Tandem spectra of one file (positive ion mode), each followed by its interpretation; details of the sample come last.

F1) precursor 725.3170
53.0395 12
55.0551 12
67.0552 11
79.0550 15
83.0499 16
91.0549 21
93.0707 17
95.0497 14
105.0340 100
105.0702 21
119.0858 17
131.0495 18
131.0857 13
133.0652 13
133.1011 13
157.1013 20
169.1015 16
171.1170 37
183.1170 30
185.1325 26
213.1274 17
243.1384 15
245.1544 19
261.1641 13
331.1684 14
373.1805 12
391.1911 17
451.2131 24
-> Best ion formula, uncertain: C39H49O13+. Confidence 0.73. Energy setting: 27.5.
Peak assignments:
  53.0395 C4H5+
  55.0551 C4H7+
  67.0552 C5H7+
  79.0550 C6H7+
  83.0499 C5H7O+
  91.0549 C7H7+
  93.0707 C7H9+
  95.0497 C6H7O+
  105.0340 C7H5O+
  105.0702 C8H9+
  119.0858 C9H11+
  131.0495 C9H7O+
  131.0857 C10H11+
  133.0652 C9H9O+
  133.1011 C10H13+
  157.1013 C12H13+
  169.1015 C13H13+
  171.1170 C13H15+
  183.1170 C14H15+
  185.1325 C14H17+
  213.1274 C15H17O+
  243.1384 C16H19O2+
  245.1544 C16H21O2+
  261.1641 C20H21+
  373.1805 C25H25O3+
  391.1911 C25H27O4+
  451.2131 C27H31O6+

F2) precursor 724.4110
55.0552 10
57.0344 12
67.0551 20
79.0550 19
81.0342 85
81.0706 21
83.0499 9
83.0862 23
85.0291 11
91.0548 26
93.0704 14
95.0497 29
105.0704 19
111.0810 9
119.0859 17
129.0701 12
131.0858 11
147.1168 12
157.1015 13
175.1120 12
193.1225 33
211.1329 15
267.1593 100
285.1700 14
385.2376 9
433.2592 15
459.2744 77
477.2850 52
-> Fragments with one fitting formula: 157.1015 C12H13+, 147.1168 C11H15+, 131.0858 C10H11+, 129.0701 C10H9+, 119.0859 C9H11+, 111.0810 C7H11O+, 105.0704 C8H9+, 95.0497 C6H7O+, 93.0704 C7H9+, 91.0548 C7H7+, 85.0291 C4H5O2+, 83.0862 C6H11+, 83.0499 C5H7O+, 81.0706 C6H9+, 81.0342 C5H5O+, 79.0550 C6H7+. Energy setting: 27.5.

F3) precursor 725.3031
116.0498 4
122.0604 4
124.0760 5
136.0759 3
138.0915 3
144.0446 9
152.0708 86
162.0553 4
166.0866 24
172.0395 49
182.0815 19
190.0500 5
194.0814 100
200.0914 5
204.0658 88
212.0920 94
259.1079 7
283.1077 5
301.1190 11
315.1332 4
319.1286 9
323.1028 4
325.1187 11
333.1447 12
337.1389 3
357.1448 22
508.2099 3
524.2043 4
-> Ranked ion formulas (unconfirmed): C36H45N4O12+ (score 0.11, explains 97%). Fragments with one fitting formula: 152.0708 C8H10NO2+. Energy setting: 27.5.

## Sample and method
Species named by the depositors: Melia azedarach
Mass spectrometer: Q Exactive
Dataset: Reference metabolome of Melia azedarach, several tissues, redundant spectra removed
